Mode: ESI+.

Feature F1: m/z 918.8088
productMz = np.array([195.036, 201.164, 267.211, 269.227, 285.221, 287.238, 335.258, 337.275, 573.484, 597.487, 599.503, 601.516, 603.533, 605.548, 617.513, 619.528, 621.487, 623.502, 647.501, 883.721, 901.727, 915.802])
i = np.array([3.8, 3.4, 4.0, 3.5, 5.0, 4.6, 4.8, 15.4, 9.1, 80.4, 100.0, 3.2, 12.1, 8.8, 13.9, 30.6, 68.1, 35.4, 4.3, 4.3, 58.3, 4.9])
Peaks explained: 619.528 C39H71O5+, 337.275 C21H37O3+. Tentative composition C57H108NO7+. Much of the strong signal is not assigned to this ion. RT = 592 s

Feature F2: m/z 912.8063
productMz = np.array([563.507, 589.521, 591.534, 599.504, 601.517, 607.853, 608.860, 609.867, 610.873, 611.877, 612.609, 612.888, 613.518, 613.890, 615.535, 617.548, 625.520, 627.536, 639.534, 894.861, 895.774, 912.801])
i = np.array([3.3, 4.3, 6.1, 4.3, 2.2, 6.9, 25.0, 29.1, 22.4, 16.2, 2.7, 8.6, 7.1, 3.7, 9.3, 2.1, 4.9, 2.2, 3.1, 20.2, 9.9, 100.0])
Tentative composition C58H106NO6+. A better scan would help confirm this. RT = 628 s

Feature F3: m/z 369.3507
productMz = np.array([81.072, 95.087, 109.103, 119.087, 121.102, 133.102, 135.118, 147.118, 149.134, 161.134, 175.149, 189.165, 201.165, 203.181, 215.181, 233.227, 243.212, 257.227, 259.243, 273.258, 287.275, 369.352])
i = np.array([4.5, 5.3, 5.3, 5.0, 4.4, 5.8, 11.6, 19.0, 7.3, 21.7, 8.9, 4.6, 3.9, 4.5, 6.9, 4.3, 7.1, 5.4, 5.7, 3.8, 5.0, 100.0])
Tentatively Cholesterol, CC(C)CCCC(C)C1CCC2C3CC=C4CC(O)CCC4(C)C3CCC12C (C27H46O, [M+H-H2O]+). Likely class: Steroids and steroid derivatives. RT = 645 s.
Ranked candidates for C27H46O [M+H-H2O]+: 0.61 Cholesterol, CC(C)CCCC(C)C1CCC2C3CC=C4CC(O)CCC4(C)C3CCC12C; 0.39 something else

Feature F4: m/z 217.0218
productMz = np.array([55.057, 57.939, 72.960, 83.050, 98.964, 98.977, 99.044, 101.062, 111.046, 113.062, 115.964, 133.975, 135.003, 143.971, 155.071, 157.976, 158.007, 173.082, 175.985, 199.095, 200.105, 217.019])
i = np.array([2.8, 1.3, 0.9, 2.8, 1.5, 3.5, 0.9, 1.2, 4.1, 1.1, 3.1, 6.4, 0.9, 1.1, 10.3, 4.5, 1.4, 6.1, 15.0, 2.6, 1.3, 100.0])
Not annotated. RT = 662 s

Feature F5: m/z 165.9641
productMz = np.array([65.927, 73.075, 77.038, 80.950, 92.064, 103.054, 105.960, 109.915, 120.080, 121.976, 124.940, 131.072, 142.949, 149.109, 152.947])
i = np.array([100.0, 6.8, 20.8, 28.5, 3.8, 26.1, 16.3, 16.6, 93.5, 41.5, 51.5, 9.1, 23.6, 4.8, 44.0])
Likely inorganic or metal-containing ion. RT = 675 s

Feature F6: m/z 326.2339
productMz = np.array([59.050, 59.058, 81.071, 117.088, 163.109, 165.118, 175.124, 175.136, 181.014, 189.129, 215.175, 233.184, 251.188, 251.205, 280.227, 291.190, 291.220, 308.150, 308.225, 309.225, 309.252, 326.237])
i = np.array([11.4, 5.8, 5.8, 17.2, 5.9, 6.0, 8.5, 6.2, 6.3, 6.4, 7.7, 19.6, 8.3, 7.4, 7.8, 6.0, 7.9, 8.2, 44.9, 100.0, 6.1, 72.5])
Neutral losses: H2O to 308.225. By mass alone: 81.071 C6H9+, 59.050 C3H7O+. RT = 678 s

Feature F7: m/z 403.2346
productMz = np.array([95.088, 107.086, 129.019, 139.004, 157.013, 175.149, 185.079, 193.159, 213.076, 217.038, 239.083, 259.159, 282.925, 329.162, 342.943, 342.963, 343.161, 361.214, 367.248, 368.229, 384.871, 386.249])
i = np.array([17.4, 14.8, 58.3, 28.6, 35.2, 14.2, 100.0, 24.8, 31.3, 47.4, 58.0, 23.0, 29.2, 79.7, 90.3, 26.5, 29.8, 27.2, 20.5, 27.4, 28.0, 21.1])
Assigned ions: 361.214 C23H30NaO2+, 329.162 C20H22N2NaO+. Tentative composition C24H32N2NaO2+. RT = 678 s

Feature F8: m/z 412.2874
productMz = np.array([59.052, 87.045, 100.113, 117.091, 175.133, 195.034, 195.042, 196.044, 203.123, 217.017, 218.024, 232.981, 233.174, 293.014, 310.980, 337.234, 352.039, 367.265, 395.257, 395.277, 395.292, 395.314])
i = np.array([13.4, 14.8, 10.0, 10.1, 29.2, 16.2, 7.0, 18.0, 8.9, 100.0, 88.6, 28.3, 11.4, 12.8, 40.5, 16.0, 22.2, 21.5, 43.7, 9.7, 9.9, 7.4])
By mass alone: 100.113 C6H14N+, 87.045 C4H7O2+. RT = 678 s

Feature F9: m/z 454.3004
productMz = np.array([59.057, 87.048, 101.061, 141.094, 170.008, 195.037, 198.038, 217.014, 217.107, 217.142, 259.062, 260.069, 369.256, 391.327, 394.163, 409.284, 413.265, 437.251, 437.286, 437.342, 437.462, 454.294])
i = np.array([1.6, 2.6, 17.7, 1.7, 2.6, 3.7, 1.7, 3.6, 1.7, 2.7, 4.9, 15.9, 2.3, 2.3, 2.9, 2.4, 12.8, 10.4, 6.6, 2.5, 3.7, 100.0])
By mass alone: 170.008 C6H4NO5+, 101.061 C5H9O2+. RT = 681 s

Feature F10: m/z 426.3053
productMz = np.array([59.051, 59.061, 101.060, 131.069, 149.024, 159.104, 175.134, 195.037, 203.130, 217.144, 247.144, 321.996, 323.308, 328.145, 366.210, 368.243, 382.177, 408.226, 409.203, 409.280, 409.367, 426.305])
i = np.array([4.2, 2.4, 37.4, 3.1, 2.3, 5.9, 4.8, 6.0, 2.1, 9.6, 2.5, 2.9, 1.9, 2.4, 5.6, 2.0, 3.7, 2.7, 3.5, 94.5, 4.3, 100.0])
Neutral losses: NH3 to 409.280. Assigned ions: 409.280 C20H41O8+, 101.060 C5H9O2+. Tentative composition C20H44NO8+. RT = 691 s.
Ranked candidates for C20H40O8 [M+NH4]+: 0.11 CC(=O)OCC(C)OCC(C)OCC(C)OCC(C)OCC(C)OCC(C)O (in silico); 0.89 something else

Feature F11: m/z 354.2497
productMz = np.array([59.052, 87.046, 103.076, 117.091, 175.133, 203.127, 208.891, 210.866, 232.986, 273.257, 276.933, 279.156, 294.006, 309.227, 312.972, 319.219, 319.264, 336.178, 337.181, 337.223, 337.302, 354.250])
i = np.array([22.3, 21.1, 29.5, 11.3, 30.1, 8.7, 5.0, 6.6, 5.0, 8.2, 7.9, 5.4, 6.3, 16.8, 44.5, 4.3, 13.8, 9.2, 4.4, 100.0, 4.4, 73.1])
Neutral losses: NH3 to 337.223. By mass alone: 103.076 C5H11O2+. RT = 722 s

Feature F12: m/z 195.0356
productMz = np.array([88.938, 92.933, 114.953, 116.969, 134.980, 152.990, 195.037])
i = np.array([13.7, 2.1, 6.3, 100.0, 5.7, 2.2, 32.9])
Likely inorganic or metal-containing ion. RT = 742 s

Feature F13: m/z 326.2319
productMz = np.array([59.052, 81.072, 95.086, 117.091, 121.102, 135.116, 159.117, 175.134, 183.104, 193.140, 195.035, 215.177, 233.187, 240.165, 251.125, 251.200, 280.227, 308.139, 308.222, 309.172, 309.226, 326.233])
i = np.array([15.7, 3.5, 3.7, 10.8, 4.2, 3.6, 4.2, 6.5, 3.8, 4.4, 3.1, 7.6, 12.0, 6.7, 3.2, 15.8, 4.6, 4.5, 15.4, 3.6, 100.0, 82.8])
Neutral losses: H2O to 308.222, C2H5NO2 to 251.200. RT = 752 s

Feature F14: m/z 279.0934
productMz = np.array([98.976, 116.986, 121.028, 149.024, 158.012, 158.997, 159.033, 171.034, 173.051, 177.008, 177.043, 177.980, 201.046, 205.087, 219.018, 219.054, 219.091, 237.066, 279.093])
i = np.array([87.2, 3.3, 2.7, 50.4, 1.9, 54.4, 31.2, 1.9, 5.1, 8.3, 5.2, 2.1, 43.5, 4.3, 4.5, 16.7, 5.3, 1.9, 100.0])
Neutral losses: C6H6 to 201.046. Ion formula C18H16OP+; adduct and structure open. Much of the strong signal is not assigned to this ion. RT = 807 s

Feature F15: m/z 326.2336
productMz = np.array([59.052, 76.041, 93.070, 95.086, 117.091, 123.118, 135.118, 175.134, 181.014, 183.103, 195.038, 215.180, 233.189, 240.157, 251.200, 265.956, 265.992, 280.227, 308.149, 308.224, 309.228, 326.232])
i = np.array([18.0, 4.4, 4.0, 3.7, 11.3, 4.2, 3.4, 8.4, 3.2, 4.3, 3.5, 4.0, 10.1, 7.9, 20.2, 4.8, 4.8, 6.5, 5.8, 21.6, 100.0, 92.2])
Neutral losses: H2O to 308.224. Peaks explained: 308.224 C18H30NO3+, 251.200 C16H27O2+, 233.189 C16H25O+, 117.091 C6H13O2+. Ion formula C18H32NO4+; adduct and structure open. RT = 812 s

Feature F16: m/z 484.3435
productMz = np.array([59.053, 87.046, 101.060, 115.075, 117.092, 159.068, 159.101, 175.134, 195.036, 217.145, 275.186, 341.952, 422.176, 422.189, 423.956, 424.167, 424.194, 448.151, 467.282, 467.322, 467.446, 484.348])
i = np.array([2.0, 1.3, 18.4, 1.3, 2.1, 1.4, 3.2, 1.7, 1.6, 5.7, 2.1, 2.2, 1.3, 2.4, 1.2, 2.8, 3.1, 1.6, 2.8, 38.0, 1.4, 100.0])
By mass alone: 117.092 C6H13O2+, 101.060 C5H9O2+. RT = 856 s

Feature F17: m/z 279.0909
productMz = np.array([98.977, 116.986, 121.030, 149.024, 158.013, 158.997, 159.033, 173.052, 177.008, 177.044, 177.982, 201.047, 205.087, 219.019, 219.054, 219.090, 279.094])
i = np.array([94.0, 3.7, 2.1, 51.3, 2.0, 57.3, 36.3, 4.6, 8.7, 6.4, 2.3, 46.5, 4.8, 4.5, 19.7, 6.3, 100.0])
Likely metal adduct ion. RT = 860 s

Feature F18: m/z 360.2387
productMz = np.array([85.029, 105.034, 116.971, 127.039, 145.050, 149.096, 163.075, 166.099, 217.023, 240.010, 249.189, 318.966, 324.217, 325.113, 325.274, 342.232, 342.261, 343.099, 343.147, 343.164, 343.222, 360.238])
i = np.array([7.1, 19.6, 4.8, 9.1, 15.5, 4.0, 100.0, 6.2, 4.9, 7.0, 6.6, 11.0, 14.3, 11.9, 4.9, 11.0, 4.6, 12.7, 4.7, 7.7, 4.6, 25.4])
Neutral losses: 2 H2O to 324.217. Ranked ion formulas (unconfirmed): C18H34NO6+ 0.72. Top candidate: [M+H]+ of C18H33NO6. Under C18H34NO6+: fragment formulas: 324.217 C18H30NO4+, 163.075 C10H11O2+, 145.050 C6H9O4+, 105.034 C7H5O+. RT = 861 s

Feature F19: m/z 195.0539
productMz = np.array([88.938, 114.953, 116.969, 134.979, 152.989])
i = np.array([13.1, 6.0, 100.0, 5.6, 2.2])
Likely inorganic or metal-containing ion. RT = 865 s

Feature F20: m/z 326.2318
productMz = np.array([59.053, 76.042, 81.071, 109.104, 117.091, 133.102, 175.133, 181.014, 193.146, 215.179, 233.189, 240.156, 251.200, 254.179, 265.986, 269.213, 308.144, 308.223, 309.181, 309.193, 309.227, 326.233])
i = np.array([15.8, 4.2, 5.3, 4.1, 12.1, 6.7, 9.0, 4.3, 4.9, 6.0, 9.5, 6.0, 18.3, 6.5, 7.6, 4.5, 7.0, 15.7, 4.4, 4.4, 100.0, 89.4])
Neutral losses: H2O to 308.223, C2H5NO2 to 251.200. By mass alone: 133.102 C10H13+, 117.091 C6H13O2+. RT = 885 s

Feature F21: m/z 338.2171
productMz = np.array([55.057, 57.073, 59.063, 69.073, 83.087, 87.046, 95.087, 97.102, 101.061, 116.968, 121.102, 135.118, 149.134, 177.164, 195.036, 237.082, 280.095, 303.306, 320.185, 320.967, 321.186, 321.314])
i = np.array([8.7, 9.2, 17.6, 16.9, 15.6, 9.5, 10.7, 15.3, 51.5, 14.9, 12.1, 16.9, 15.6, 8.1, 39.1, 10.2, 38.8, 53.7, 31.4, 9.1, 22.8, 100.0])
By mass alone: 135.118 C10H15+, 121.102 C9H13+, 101.061 C5H9O2+. RT = 891 s

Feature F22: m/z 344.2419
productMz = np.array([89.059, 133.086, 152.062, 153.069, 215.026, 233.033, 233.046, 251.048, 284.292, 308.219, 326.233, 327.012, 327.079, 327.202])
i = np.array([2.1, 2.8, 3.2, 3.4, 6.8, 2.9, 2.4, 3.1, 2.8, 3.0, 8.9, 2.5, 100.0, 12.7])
Tentative composition C18H34NO5+. This spectrum alone may not be enough to confirm it. Much of the strong signal is not assigned to this ion. RT = 895 s

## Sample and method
Study design: Serum from breast cancer patients was profiled by untargeted metabolomics and lipidomics before and after 3 months of aromatase inhibitor therapy. Half of the patients stopped treatment within 6 months because of arthralgia; the other half stayed on therapy for at least 24 months without significant arthralgia. The aim is to find the effects of therapy and profile changes linked to symptoms.
Run type: pooled QC
Method: positive mode
Title: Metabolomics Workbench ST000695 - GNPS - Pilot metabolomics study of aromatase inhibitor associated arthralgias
